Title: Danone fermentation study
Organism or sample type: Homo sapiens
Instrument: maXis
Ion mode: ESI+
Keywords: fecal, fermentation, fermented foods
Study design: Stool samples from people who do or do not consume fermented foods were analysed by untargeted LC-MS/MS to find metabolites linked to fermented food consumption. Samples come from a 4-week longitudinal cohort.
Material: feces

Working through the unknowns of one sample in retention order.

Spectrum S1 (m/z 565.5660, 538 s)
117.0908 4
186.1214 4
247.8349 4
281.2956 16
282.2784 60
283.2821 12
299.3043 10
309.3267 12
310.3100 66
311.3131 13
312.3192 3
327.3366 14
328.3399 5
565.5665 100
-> [M+H]+ of C36H72N2O2; probably N-[2-(hexadecanoylamino)ethyl]octadecanamide, CCCCCCCCCCCCCCCCCC(=O)NCCNC(=O)CCCCCCCCCCCCCCC or a near isomer.
Possible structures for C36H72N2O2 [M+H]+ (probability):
  N-[2-(hexadecanoylamino)ethyl]octadecanamide, CCCCCCCCCCCCCCCCCC(=O)NCCNC(=O)CCCCCCCCCCCCCCC, p=0.72
  none of these, p=0.28
Peak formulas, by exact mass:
  117.0908 C6H13O2+
  281.2956 C18H37N2+
  282.2784 C18H36NO+
  299.3043 C18H39N2O+
  309.3267 C20H41N2+
  310.3100 C20H40NO+
  327.3366 C20H43N2O+
  565.5665 C36H73N2O2+ precursor

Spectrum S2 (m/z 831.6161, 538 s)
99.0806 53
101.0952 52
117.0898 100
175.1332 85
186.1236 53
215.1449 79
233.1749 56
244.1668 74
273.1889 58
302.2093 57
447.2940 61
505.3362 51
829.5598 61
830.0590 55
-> Fragments with one fitting formula: 99.0806 C6H11O+. No formula scored well. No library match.

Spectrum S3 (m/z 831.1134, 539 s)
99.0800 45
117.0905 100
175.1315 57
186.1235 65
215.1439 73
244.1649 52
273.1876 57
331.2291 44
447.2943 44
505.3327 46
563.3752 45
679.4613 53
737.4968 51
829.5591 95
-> No formula scored well. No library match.

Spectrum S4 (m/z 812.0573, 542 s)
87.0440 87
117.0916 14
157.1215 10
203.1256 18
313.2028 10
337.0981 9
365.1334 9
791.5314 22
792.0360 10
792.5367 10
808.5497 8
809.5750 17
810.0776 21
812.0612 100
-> Fragments with one fitting formula: 117.0916 C6H13O2+, 87.0440 C4H7O2+. No formula scored well. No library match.

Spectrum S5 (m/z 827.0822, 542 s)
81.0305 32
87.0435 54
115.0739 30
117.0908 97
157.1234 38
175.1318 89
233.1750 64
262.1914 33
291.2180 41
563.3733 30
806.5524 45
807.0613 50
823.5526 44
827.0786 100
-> Fragments with one fitting formula: 117.0908 C6H13O2+, 87.0435 C4H7O2+. No formula scored well. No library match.

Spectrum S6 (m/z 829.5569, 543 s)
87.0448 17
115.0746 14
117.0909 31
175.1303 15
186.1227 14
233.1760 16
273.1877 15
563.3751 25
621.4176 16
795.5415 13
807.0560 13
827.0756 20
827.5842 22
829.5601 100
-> Fragments with one fitting formula: 117.0909 C6H13O2+, 87.0448 C4H7O2+. No formula scored well. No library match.

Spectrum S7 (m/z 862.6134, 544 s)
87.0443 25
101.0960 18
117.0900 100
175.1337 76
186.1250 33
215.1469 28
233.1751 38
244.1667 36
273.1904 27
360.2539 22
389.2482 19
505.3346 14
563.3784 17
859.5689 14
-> Fragments with one fitting formula: 101.0960 C6H13O+, 87.0443 C4H7O2+. No formula scored well. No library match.

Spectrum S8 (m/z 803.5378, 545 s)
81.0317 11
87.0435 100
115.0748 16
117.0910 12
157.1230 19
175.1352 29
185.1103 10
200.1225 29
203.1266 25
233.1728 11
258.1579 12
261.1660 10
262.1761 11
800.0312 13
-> Best ion formula, uncertain: C48H76NaO8+. A better scan would help confirm this.
Peak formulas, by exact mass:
  81.0317 C3H6NaO+
  87.0435 C4H7O2+
  115.0748 C6H11O2+
  117.0910 C6H13O2+
  157.1230 C9H17O2+
  203.1266 C10H19O4+
  258.1579 C15H23NaO2+•

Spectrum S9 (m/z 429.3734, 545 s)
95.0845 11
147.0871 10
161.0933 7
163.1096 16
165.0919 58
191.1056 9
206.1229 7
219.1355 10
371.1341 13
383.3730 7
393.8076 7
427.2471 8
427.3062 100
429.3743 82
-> The ion is C29H49O2+. A better scan would help confirm this.

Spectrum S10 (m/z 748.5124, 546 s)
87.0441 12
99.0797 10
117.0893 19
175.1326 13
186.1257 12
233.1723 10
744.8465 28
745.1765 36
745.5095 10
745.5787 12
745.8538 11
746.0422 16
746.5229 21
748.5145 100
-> Fragments with one fitting formula: 87.0441 C4H7O2+. No formula scored well. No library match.

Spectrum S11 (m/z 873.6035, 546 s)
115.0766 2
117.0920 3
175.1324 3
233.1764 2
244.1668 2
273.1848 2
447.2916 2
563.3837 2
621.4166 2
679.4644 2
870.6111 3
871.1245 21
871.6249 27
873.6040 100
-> No formula scored well. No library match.

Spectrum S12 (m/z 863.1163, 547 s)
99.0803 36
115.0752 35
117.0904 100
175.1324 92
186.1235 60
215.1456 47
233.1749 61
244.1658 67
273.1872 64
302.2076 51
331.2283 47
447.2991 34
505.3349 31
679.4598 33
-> Fragments with one fitting formula: 115.0752 C6H11O2+, 99.0803 C6H11O+. No formula scored well. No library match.

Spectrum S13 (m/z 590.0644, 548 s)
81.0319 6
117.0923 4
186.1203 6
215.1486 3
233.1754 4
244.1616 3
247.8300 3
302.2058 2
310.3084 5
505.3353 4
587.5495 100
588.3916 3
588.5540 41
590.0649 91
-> Likely inorganic or metal-containing ion. A better scan would help confirm this.

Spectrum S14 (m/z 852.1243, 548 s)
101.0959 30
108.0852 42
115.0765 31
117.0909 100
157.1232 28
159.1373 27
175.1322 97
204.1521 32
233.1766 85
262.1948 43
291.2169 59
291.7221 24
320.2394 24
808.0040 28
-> Fragments with one fitting formula: 117.0909 C6H13O2+, 101.0959 C6H13O+. No formula scored well. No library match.

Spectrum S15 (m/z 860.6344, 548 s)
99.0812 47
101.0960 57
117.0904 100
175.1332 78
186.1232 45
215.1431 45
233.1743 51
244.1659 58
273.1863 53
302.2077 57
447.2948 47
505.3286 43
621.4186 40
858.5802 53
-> Fragments with one fitting formula: 101.0960 C6H13O+, 99.0812 C6H11O+. No formula scored well. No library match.

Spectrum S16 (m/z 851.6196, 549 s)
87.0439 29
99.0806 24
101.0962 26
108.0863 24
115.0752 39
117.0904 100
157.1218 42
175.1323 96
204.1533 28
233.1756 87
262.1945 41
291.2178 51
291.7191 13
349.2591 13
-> Fragments with one fitting formula: 115.0752 C6H11O2+, 101.0962 C6H13O+, 99.0806 C6H11O+, 87.0439 C4H7O2+. No formula scored well. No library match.

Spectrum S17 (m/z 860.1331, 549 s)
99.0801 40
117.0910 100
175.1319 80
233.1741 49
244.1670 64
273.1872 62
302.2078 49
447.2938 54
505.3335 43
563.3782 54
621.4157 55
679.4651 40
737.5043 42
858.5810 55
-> Fragments with one fitting formula: 117.0910 C6H13O2+. No formula scored well. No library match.

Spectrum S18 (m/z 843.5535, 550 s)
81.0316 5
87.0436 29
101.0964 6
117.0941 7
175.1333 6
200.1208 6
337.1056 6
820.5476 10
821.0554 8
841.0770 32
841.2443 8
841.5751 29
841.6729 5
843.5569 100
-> Fragments with one fitting formula: 101.0964 C6H13O+, 87.0436 C4H7O2+. No formula scored well. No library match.

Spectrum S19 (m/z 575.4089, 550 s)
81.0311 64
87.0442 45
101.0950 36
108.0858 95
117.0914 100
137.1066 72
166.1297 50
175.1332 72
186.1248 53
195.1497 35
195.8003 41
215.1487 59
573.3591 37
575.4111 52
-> Fragments with one fitting formula: 137.1066 C8H13N2+, 117.0914 C6H13O2+, 87.0442 C4H7O2+. No formula scored well. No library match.

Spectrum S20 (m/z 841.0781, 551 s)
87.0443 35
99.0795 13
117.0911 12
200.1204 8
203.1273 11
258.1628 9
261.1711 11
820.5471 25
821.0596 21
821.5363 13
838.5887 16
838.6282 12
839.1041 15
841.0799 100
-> Fragments with one fitting formula: 117.0911 C6H13O2+, 87.0443 C4H7O2+. No formula scored well. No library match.

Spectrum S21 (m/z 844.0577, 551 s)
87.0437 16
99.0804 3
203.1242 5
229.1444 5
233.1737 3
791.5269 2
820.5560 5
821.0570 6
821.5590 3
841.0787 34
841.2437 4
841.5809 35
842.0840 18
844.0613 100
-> Fragments with one fitting formula: 99.0804 C6H11O+, 87.0437 C4H7O2+. No formula scored well. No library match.

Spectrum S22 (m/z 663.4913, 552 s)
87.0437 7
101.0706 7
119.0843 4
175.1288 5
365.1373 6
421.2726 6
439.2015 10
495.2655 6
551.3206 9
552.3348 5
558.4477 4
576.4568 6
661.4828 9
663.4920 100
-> Best ion formula, uncertain: C36H68N2NaO7+. A better scan would help confirm this.

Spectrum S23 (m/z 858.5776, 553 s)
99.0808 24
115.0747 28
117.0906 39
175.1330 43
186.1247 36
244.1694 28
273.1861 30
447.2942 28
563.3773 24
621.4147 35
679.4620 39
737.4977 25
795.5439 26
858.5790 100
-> Fragments with one fitting formula: 99.0808 C6H11O+. No formula scored well. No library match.

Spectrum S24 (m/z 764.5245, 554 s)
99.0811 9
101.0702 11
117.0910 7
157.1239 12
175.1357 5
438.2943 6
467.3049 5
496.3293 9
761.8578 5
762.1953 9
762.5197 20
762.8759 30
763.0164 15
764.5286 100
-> Fragments with one fitting formula: 117.0910 C6H13O2+, 101.0702 C4H9N2O+, 99.0811 C6H11O+. No formula scored well. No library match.

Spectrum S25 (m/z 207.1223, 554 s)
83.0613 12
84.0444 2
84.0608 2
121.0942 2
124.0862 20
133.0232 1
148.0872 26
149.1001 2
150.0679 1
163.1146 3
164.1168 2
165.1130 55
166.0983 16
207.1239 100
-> Likely formula C10H14N4O ([M+H]+, ion C10H15N4O+).
Peak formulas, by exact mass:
  124.0862 C6H10N3+ (loss of C4H5NO)
  148.0872 C8H10N3+ (loss of C2H5NO)
  165.1130 C8H13N4+ (loss of C2H2O)
  166.0983 C8H12N3O+ (loss of C2H3N)
  207.1239 C10H15N4O+ precursor

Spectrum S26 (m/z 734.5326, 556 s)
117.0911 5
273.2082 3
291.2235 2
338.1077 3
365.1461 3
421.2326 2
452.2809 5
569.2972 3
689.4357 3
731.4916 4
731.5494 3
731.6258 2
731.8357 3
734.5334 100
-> Best ion formula, uncertain: C44H73NNaO6+. Another ion of the same compound would help confirm this.

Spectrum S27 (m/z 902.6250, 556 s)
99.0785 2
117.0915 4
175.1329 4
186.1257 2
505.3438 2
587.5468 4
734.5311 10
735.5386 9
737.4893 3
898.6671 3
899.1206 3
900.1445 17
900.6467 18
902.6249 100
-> Fragments with one fitting formula: 117.0915 C6H13O2+. No formula scored well. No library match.

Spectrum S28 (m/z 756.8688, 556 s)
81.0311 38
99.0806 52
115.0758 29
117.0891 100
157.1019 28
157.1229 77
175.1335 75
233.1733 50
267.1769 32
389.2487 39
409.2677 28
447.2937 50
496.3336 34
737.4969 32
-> Fragments with one fitting formula: 157.1229 C9H17O2+, 115.0758 C6H11O2+, 99.0806 C6H11O+. No formula scored well. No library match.

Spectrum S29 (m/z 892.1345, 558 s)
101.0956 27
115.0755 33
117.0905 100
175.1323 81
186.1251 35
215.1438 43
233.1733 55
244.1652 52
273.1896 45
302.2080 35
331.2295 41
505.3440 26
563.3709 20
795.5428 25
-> Fragments with one fitting formula: 115.0755 C6H11O2+. No formula scored well. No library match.
